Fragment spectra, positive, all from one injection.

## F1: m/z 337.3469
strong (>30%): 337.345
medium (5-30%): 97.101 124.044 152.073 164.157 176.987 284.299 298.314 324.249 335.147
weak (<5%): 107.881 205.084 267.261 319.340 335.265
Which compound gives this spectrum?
Best ion formula, uncertain: C23H45O+. A better scan would help confirm this. Elutes at 11.8 min.

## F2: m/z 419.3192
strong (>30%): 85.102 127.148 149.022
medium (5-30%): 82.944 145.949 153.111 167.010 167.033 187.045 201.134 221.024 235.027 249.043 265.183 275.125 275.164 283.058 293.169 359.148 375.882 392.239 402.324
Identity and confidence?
Ion C26H43O4+, likely [M+H]+ of C26H42O4; structure open. A better scan would help confirm this. Confidence 0.83. Elutes at 12.0 min.
Peak assignments: 85.102 = C6H13+ | 127.148 = C9H19+ | 149.022 = C8H5O3+ | 167.033 = C8H7O4+ | 275.164 = C17H23O3+
Possible structures for C26H42O4 [M+H]+ (probability): Diisononyl phthalate, CC(C)CCCCCCOC(=O)c1ccccc1C(=O)OCCCCCCC(C)C: 9% | bis(2,5-dimethylheptan-4-yl) benzene-1,2-dicarboxylate, CCC(C)C(CC(C)C)OC(=O)c1ccccc1C(=O)OC(CC(C)C)C(C)CC: 3% | Octyl decyl phthalate, CCCCCCCCCCOC(=O)c1ccccc1C(=O)OCCCCCCCC: 3% | other: 85%

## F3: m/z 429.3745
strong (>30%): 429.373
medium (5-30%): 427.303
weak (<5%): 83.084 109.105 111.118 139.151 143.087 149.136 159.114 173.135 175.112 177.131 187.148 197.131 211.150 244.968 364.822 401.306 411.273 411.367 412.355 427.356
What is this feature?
Best ion formula, uncertain: C29H49O2+. A better scan would help confirm this. Elutes at 11.6 min.

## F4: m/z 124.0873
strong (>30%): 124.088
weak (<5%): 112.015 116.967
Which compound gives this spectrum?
Best ion formula, uncertain: C6H10N3+. A better scan would help confirm this. Elutes at 12.0 min.

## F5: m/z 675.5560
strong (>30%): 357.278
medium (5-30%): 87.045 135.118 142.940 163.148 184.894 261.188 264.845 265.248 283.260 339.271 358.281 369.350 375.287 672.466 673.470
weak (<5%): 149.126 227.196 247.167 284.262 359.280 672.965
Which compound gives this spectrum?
Best ion formula, uncertain: C42H75O6+. Confidence 0.88. Elutes at 12.3 min.
Peak assignments: 87.045 = C4H7O2+ | 135.118 = C10H15+ | 163.148 = C12H19+ | 339.271 = C24H35O+ | 357.278 = C24H37O2+ | 369.350 = C27H45+ | 375.287 = C24H39O3+

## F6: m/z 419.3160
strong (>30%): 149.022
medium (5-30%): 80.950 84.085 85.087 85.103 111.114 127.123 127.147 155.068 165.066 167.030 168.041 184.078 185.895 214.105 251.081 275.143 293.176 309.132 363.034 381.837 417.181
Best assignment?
Ion C26H43O4+, likely [M+H]+ of C26H42O4; structure open. Likely class: Benzene and substituted derivatives. Confidence 0.81. Elutes at 12.0 min.
Peak assignments: 127.147 = C9H19+ | 149.022 = C8H5O3+ | 293.176 = C17H25O4+

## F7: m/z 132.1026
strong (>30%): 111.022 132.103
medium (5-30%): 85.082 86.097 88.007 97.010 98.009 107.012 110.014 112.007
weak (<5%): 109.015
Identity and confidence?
Ion C6H14NO2+, likely [M+H]+ of C6H13NO2; structure open. Elutes at 12.0 min.

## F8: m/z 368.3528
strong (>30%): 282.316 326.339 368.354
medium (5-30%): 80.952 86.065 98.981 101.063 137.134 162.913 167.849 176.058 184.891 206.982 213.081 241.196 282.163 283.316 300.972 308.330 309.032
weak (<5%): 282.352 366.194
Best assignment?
Best ion formula, uncertain: C23H46NO2+. Confidence 0.88. Elutes at 12.4 min.
Peak assignments: 282.316 = C19H40N+ loss of C4H6O2 | 308.330 = C21H42N+ loss of C2H4O2 | 326.339 = C21H44NO+ loss of C2H2O | 368.354 = C23H46NO2+ precursor

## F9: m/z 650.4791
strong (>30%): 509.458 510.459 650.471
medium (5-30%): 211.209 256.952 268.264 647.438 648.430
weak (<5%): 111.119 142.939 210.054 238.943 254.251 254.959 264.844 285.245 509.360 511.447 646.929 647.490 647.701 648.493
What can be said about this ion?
Composition C34H69NO8P+; not identified further. Likely class: Glycerophospholipids. A better scan would help confirm this. Confidence 0.93. Elutes at 12.2 min.
Peak assignments: 268.264 = C17H34NO+ | 509.458 = C32H61O4+ | 650.471 = C34H69NO8P+ precursor

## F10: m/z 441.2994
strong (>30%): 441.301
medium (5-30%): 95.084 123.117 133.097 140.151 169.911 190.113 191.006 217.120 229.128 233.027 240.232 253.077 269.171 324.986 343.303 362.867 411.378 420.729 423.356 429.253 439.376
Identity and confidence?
Composition C26H42NaO4+; not identified further. This ion alone may not settle the call. Elutes at 12.0 min.

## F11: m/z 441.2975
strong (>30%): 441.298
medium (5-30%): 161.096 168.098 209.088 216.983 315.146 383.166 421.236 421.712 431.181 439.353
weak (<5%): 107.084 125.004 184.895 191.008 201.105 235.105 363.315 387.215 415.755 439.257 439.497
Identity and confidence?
Best ion formula, uncertain: C26H42NaO4+. This ion alone may not settle the call. Elutes at 12.0 min.

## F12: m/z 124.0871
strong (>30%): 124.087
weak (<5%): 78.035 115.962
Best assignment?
Ion C6H10N3+, likely [M+H]+ of C6H9N3; structure open. A better scan would help confirm this. Confidence 0.85. Elutes at 12.0 min.
Peak assignments: 78.035 = C5H4N+ loss of CH6N2 | 124.087 = C6H10N3+ precursor
Possible structures for C6H9N3 [M+H]+ (probability): pyridin-3-ylmethanediamine, NC(N)c1cccnc1: 16% | 1H-1,4-diazepin-2-ylmethanamine, NCC1=CN=CC=CN1: 8% | benzene-1,3,5-triamine, Nc1cc(N)cc(N)c1: 8% | other: 68%

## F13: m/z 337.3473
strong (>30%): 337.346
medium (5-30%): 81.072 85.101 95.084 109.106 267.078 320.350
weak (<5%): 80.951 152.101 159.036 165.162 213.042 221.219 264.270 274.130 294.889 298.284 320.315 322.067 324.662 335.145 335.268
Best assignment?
Best ion formula, uncertain: C23H45O+. A better scan would help confirm this. Elutes at 11.9 min.

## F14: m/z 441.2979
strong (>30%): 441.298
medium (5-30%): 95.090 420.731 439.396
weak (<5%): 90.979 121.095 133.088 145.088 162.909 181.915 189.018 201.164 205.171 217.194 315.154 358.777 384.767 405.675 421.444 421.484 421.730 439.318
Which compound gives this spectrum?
Best ion formula, uncertain: C26H42NaO4+. This ion alone may not settle the call. Elutes at 12.0 min.

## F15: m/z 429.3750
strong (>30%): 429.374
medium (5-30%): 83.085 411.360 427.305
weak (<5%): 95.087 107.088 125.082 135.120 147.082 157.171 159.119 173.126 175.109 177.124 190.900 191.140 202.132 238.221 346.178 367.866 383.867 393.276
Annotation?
Best ion formula, uncertain: C29H49O2+. A better scan would help confirm this. Elutes at 11.6 min.

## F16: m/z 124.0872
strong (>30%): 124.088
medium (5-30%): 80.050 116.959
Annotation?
Ion C6H10N3+, likely [M+H]+ of C6H9N3; structure open. A better scan would help confirm this. Confidence 0.78. Elutes at 12.0 min.
Peak assignments: 80.050 = C5H6N+ loss of CH4N2 | 124.088 = C6H10N3+ precursor
Possible structures for C6H9N3 [M+H]+ (probability): benzene-1,3,5-triamine, Nc1cc(N)cc(N)c1: 20% | benzene-1,2,4-triamine, Nc1ccc(N)c(N)c1: 4% | other: 76%

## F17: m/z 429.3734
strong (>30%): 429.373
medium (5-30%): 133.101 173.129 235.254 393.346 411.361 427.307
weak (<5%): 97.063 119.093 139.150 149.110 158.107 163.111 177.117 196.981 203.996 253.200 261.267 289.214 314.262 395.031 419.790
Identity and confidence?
Best ion formula, uncertain: C29H49O2+. Elutes at 11.6 min.

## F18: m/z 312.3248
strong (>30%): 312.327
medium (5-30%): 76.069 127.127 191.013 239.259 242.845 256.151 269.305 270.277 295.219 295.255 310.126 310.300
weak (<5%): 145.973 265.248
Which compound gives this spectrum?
Best ion formula, uncertain: C20H42NO+. A better scan would help confirm this. Elutes at 12.1 min.

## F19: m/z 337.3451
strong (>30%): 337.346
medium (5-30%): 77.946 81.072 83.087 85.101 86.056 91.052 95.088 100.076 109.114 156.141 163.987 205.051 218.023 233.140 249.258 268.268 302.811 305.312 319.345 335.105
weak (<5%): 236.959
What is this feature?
Best ion formula, uncertain: C23H45O+. A better scan would help confirm this. Elutes at 11.8 min.

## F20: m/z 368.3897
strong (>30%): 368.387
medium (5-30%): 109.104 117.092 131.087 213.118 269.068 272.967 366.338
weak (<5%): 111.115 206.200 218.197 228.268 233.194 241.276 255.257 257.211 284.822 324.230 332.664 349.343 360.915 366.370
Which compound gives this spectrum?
Best ion formula, uncertain: C24H50NO+. A better scan would help confirm this. Elutes at 12.2 min.

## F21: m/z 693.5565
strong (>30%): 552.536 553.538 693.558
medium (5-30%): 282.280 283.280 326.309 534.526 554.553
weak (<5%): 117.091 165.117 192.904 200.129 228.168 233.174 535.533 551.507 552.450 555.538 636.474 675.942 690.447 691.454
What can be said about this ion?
Likely the lipid PE-Cer 35:0;O3 (C37H77N2O7P, [M+H]+). Confidence 0.87. Elutes at 11.8 min.
Peak assignments: 282.280 = C18H36NO+ | 534.526 = C35H68NO2+ | 552.536 = C35H70NO3+ | 554.553 = C35H72NO3+ | 693.558 = C37H78N2O7P+ precursor

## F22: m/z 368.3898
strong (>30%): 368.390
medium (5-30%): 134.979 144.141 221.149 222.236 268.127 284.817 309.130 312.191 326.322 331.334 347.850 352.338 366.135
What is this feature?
Best ion formula, uncertain: C24H50NO+. A better scan would help confirm this. Elutes at 12.3 min.

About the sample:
Source: Mus musculus
Mass spectrometer: maXis
Sample: material: cecum; treatment: Streptococcus with PIC
Title: CalTech murine model autism study
Repository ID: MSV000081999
